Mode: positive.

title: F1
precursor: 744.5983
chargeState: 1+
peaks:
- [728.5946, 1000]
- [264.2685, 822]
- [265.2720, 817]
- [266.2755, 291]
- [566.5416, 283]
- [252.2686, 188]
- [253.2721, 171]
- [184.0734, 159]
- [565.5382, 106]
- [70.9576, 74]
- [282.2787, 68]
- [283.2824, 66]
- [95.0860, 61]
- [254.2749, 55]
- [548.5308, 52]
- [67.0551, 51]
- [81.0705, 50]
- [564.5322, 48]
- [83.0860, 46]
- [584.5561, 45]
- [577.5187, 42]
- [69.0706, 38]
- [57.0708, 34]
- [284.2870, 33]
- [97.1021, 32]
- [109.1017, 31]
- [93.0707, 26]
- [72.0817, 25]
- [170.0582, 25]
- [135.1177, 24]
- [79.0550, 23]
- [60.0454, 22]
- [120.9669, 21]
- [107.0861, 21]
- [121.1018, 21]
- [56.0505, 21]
Ion formula C42H82NO9+; adduct and structure open. Much of the strong signal is not assigned to this ion. RT 1094 s.

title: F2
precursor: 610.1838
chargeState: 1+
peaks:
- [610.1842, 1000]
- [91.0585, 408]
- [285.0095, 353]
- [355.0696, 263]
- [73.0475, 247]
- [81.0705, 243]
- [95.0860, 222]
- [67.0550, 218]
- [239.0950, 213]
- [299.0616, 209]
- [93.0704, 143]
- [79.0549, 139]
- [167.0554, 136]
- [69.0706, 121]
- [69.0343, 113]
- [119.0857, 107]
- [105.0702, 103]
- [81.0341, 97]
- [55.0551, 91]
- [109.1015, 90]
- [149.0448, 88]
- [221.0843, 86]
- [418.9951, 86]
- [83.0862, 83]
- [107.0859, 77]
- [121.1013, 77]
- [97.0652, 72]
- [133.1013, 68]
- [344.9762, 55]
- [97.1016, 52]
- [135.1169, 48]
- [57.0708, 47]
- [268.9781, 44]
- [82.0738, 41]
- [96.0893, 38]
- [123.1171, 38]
Reads as siloxane background ion. A better scan would help confirm this. Confidence 0.93. RT 1094 s.

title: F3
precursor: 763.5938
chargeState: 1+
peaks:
- [184.0734, 1000]
- [763.5951, 587, "C41H84N2O8P+ (precursor)"]
- [185.0769, 350]
- [186.0777, 276]
- [86.0970, 160, "C5H12N+"]
- [125.0000, 65, "C2H6O4P+"]
- [87.1003, 49]
- [60.0816, 40, "C3H10N+"]
- [187.0812, 34]
Best ion formula, uncertain: C41H84N2O8P+. Confidence 0.68. RT 1099 s.

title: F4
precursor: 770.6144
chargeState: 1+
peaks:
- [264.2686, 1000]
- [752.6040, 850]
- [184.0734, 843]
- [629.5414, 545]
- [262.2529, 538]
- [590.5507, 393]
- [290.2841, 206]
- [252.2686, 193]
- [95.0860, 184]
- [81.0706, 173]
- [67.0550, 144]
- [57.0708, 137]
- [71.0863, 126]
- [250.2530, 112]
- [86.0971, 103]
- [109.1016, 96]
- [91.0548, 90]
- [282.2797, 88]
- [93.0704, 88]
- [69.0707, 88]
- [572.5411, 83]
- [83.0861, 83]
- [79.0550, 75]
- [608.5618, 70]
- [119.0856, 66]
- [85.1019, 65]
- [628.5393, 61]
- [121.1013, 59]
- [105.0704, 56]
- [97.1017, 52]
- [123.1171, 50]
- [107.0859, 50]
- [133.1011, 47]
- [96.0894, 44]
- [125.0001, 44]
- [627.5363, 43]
By mass alone: 123.1171 C9H15+, 121.1013 C9H13+, 119.0856 C9H11+, 109.1016 C8H13+, 105.0704 C8H9+, 97.1017 C7H13+, 95.0860 C7H11+, 93.0704 C7H9+, 91.0548 C7H7+, 86.0971 C5H12N+, 85.1019 C6H13+, 83.0861 C6H11+, 81.0706 C6H9+, 79.0550 C6H7+, 71.0863 C5H11+, 69.0707 C5H9+, 67.0550 C5H7+. No confident formula. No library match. RT 1101 s.

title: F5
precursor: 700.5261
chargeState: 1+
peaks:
- [700.5278, 1000, "C39H75NO7P+ (precursor)"]
- [311.2578, 273]
- [390.2774, 262, "C20H41NO4P+"]
- [337.2737, 259, "C21H37O3+"]
- [364.2605, 253]
- [95.0860, 250, "C7H11+"]
- [81.0705, 235, "C6H9+"]
- [559.5092, 211, "C37H67O3+"]
- [313.2739, 207, "C19H37O3+"]
- [388.2609, 172]
- [67.0550, 164, "C5H7+"]
- [83.0861, 157, "C6H11+"]
- [69.0706, 148, "C5H9+"]
- [57.0707, 123, "C4H9+"]
- [121.1013, 112, "C9H13+"]
- [109.1016, 91, "C8H13+"]
- [97.1018, 89, "C7H13+"]
- [135.1167, 82, "C10H15+"]
- [266.2849, 77, "C18H36N+"]
- [71.0863, 70, "C5H11+"]
- [93.0706, 67, "C7H9+"]
- [107.0859, 65, "C8H11+"]
- [97.0653, 64, "C6H9O+"]
- [55.0551, 64, "C4H7+"]
- [79.0547, 60, "C6H7+"]
- [57.0344, 57, "C3H5O+"]
- [123.1175, 54, "C9H15+"]
- [292.3009, 49, "C20H38N+"]
- [85.1019, 46, "C6H13+"]
- [460.2841, 41, "C23H43NO6P+"]
- [434.2685, 39, "C21H41NO6P+"]
- [133.1020, 38, "C10H13+"]
- [362.2466, 37, "C18H37NO4P+"]
- [436.2819, 34]
- [69.0343, 34, "C4H5O+"]
- [149.1326, 33, "C11H17+"]
Ion formula C39H75NO7P+; adduct and structure open. Class: Glycerophospholipids. Confidence 0.95. RT 1102 s.

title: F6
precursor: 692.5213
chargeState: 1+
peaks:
- [553.5098, 1000]
- [71.0864, 260, "C5H11+"]
- [57.0708, 238, "C4H9+"]
- [95.0860, 214, "C7H11+"]
- [85.1018, 151, "C6H13+"]
- [552.5046, 140]
- [81.0707, 128, "C6H9+"]
- [109.1017, 115, "C8H13+"]
- [551.5037, 112, "C35H67O4+"]
- [83.0863, 98, "C6H11+"]
- [96.0894, 46]
- [72.0897, 43]
- [58.0741, 39]
- [67.0551, 36]
- [124.1202, 33]
- [69.0706, 32]
- [283.2839, 29]
- [97.1016, 27]
- [55.0552, 26]
- [540.0226, 25]
- [86.1052, 25]
- [110.1049, 24]
- [123.1172, 23]
- [240.2401, 22]
- [82.0741, 22]
- [51.9812, 21]
- [115.9336, 20]
- [351.0957, 20]
- [84.0901, 20]
C37H75NO8P+; most likely C37H74NO8P as [M+H]+. No structure assigned. Class: Glycerophospholipids. Confidence 0.90. RT 1103 s.

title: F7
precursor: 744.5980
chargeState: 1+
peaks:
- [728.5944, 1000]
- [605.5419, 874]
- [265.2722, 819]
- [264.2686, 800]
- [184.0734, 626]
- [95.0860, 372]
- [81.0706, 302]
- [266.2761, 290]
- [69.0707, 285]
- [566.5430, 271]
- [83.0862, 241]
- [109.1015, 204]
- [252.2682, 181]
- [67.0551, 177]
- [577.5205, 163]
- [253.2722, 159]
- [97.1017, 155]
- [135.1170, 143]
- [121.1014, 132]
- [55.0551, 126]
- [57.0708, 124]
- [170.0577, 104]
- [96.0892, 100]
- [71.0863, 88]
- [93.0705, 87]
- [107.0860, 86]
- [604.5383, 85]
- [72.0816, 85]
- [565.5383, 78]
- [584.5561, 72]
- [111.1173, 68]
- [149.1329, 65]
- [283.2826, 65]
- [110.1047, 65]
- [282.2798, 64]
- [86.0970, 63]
By mass alone: 149.1329 C11H17+, 135.1170 C10H15+, 121.1014 C9H13+, 111.1173 C8H15+, 109.1015 C8H13+, 107.0860 C8H11+, 97.1017 C7H13+, 95.0860 C7H11+, 93.0705 C7H9+, 86.0970 C5H12N+, 83.0862 C6H11+, 81.0706 C6H9+, 72.0816 C4H10N+, 71.0863 C5H11+, 69.0707 C5H9+, 67.0551 C5H7+, 57.0708 C4H9+. No confident formula. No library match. RT 1104 s.

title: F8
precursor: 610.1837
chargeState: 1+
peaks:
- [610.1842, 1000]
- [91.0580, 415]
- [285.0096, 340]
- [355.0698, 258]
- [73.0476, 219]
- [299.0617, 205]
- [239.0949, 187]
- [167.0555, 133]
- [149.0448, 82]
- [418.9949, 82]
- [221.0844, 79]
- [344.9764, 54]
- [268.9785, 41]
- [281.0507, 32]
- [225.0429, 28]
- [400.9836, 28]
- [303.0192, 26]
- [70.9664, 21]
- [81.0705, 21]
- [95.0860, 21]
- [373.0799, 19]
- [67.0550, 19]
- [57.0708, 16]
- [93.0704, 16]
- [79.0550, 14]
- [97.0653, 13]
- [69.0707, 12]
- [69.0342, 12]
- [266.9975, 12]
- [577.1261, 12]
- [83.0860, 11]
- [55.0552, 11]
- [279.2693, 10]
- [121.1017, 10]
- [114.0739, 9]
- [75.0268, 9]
Reads as siloxane background ion. Confidence 0.95. RT 1110 s.

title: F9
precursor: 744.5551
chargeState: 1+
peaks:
- [584.5610, 1000]
- [184.0733, 902]
- [605.5410, 422, "C38H71NO4+•"]
- [284.2946, 284]
- [566.5500, 262]
- [266.2840, 257]
- [95.0860, 205, "C7H11+"]
- [81.0705, 173, "C6H9+"]
- [185.0769, 150]
- [69.0706, 149, "C5H9+"]
- [83.0861, 137, "C6H11+"]
- [67.0550, 118, "C5H7+"]
- [60.0452, 114, "C2H6NO+"]
- [86.0970, 105, "C5H12N+"]
- [109.1015, 105, "C8H13+"]
- [97.1016, 104, "C7H13+"]
- [121.1013, 68, "C9H13+"]
- [57.0707, 60, "C4H9+"]
- [300.2896, 60]
- [125.0000, 58, "C2H6O4P+"]
- [135.1168, 55, "C10H15+"]
- [55.0551, 55, "C4H7+"]
- [604.5385, 51]
- [111.1172, 49, "C8H15+"]
- [548.5393, 45]
- [186.0778, 44]
- [96.0893, 43]
- [71.0863, 41, "C5H11+"]
- [254.2842, 39]
- [123.1170, 37]
- [82.0738, 36]
- [93.0703, 35]
- [603.5344, 34]
- [85.1017, 31]
- [107.0858, 29]
- [79.0549, 29]
Best ion formula, uncertain: C41H79NO8P+. Class: Glycerophospholipids. Confidence 0.79. RT 1116 s.

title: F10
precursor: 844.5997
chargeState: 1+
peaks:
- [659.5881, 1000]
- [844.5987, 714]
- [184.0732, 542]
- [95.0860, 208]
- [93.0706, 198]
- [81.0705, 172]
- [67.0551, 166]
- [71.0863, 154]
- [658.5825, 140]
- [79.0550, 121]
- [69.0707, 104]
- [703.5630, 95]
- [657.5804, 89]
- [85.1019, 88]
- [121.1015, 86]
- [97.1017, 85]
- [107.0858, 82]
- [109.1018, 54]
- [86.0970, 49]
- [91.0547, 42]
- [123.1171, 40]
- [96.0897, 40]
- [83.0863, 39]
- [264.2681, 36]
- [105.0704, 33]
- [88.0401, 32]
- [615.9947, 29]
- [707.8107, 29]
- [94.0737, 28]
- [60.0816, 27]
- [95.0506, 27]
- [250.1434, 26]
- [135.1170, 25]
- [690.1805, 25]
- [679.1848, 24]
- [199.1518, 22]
By mass alone: 121.1015 C9H13+, 109.1018 C8H13+, 107.0858 C8H11+, 97.1017 C7H13+, 95.0860 C7H11+, 93.0706 C7H9+, 85.1019 C6H13+, 81.0705 C6H9+, 79.0550 C6H7+, 71.0863 C5H11+, 69.0707 C5H9+, 67.0551 C5H7+. No confident formula. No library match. RT 1117 s.

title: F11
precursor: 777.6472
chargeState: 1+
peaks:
- [184.0734, 1000]
- [185.0770, 257]
- [86.0971, 125, "C5H12N+"]
- [186.0779, 120]
- [638.5583, 79]
- [125.0000, 62, "C2H6O4P+"]
- [83.0862, 42, "C6H11+"]
- [69.0707, 42, "C5H9+"]
- [57.0708, 35]
- [97.1017, 34]
- [60.0816, 31]
- [87.1003, 28]
- [71.0863, 28]
- [55.0551, 24]
- [67.0552, 20]
Tentatively the lipid PC O-35:1 (C43H86NO7P, [M+NH4]+). Confidence 0.69. RT 1117 s.

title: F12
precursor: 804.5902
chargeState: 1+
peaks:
- [804.5927, 1000, "C47H83NO7P+ (precursor)"]
- [264.2685, 558, "C18H34N+"]
- [184.0734, 557]
- [72.0815, 484, "C4H10N+"]
- [635.5403, 398]
- [619.5662, 351, "C40H75O4+"]
- [81.0705, 271, "C6H9+"]
- [95.0861, 269, "C7H11+"]
- [69.0707, 229, "C5H9+"]
- [67.0551, 217, "C5H7+"]
- [83.0862, 205, "C6H11+"]
- [97.1017, 192, "C7H13+"]
- [93.0704, 171, "C7H9+"]
- [57.0708, 162, "C4H9+"]
- [109.1015, 142, "C8H13+"]
- [79.0549, 139, "C6H7+"]
- [71.0863, 124, "C5H11+"]
- [121.1014, 122, "C9H13+"]
- [170.0578, 113, "C4H13NO4P+"]
- [663.5701, 112]
- [97.0653, 95, "C6H9O+"]
- [107.0860, 92, "C8H11+"]
- [91.0547, 87, "C7H7+"]
- [135.1168, 79, "C10H15+"]
- [69.0342, 78, "C4H5O+"]
- [85.1018, 75, "C6H13+"]
- [185.0771, 72]
- [111.1173, 71, "C8H15+"]
- [307.3001, 70, "C21H39O+"]
- [86.0969, 65, "C5H12N+"]
- [262.2528, 63]
- [105.0703, 61, "C8H9+"]
- [252.2683, 60]
- [119.0860, 48, "C9H11+"]
- [123.1172, 43, "C9H15+"]
- [131.0858, 42, "C10H11+"]
Best ion formula, uncertain: C47H83NO7P+. A better scan would help confirm this. Confidence 0.72. RT 1117 s.

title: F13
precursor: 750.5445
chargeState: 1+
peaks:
- [184.0734, 1000]
- [185.0769, 250]
- [314.2770, 188]
- [313.2735, 160]
- [553.5098, 125]
- [86.0970, 123, "C5H12N+"]
- [186.0777, 112]
- [315.2800, 97]
- [57.0703, 57, "C4H9+"]
- [124.9999, 54, "C2H6O4P+"]
- [95.0861, 53, "C7H11+"]
- [81.0705, 51, "C6H9+"]
- [71.0863, 49, "C5H11+"]
- [552.5063, 42]
- [85.1018, 38]
- [67.0550, 36]
- [109.1014, 35]
- [571.5201, 35]
- [390.2769, 31]
- [60.0816, 30]
- [83.0862, 30]
- [87.1002, 27]
- [364.2607, 26]
- [551.5042, 24]
- [387.2891, 23]
- [93.0704, 21]
- [97.1017, 20]
- [69.0706, 20]
Best ion formula, uncertain: C43H77NO7P+. Class: Glycerophospholipids. Confidence 0.87. RT 1118 s.

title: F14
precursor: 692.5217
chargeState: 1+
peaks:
- [577.5189, 1000]
- [551.5032, 698]
- [692.5243, 358, "C37H75NO8P+ (precursor)"]
- [57.0708, 312, "C4H9+"]
- [95.0862, 281, "C7H11+"]
- [71.0863, 264, "C5H11+"]
- [85.1019, 193, "C6H13+"]
- [81.0706, 192, "C6H9+"]
- [109.1016, 163, "C8H13+"]
- [83.0862, 157, "C6H11+"]
- [69.0707, 138, "C5H9+"]
- [184.0736, 123]
- [97.1017, 91, "C7H13+"]
- [67.0552, 86, "C5H7+"]
- [123.1171, 64, "C9H15+"]
- [135.1170, 57, "C10H15+"]
- [155.0109, 56, "C3H8O5P+"]
- [55.0551, 44, "C4H7+"]
- [239.2376, 26]
- [313.2738, 23]
- [282.2803, 20]
Ion formula C37H75NO8P+; adduct and structure open. Class: Glycerophospholipids. Confidence 1.00. RT 1118 s.

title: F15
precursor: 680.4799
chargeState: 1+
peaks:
- [663.4539, 1000, "C42H64O4P+"]
- [495.2661, 971, "C30H40O4P+"]
- [439.2032, 404, "C26H32O4P+"]
- [551.3287, 164, "C34H48O4P+"]
- [383.1404, 87]
- [57.0702, 45, "C4H9+ (*C(C)(C)C)"]
- [607.3920, 39]
Likely Tris(2,4-di-tert-butylphenyl)phosphate, CC(C)(C)c1ccc(OP(=O)(Oc2ccc(C(C)(C)C)cc2C(C)(C)C)Oc2ccc(C(C)(C)C)cc2C(C)(C)C)c(C(C)(C)C)c1 (C42H63O4P, [M+NH4]+). Class: Organic phosphoric acids and derivatives. Confidence 0.74. RT 1119 s.
Possible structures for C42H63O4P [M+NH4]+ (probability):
  Tris(2,4-di-tert-butylphenyl)phosphate, CC(C)(C)c1ccc(OP(=O)(Oc2ccc(C(C)(C)C)cc2C(C)(C)C)Oc2ccc(C(C)(C)C)cc2C(C)(C)C)c(C(C)(C)C)c1 0.74
  none of these 0.26

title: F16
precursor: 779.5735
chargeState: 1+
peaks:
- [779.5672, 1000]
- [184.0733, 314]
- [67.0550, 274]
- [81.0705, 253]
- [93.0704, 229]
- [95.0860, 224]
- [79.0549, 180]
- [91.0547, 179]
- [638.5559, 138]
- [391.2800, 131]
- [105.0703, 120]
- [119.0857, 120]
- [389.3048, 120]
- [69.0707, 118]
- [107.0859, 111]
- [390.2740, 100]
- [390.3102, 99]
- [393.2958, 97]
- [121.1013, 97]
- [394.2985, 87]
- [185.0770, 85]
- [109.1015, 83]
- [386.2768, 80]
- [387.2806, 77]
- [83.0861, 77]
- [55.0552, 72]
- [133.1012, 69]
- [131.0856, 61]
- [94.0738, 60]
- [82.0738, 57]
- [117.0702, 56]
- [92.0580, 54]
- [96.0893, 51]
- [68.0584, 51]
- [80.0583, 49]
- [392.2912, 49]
Best ion formula, uncertain: C45H81NO7P+. What was isolated is the M+1 isotope of that ion. Confidence 0.85. RT 1122 s.

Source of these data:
Organism or sample type: Mus musculus
Acquired on: Q Exactive
Genotype: wild type
Material: whole brain
Extract: chloroform lipid extract, 3x diluted
Method: reverse phase LC, Q Exactive, positive mode
Title: MetaboLights MTBLS378 - GNPS FDR-controlled metabolite annotation for high-resolution imaging mass spectrometry imaging MS (LC-MS assay)
Tags: GNPS Metabolomics MetaboLights
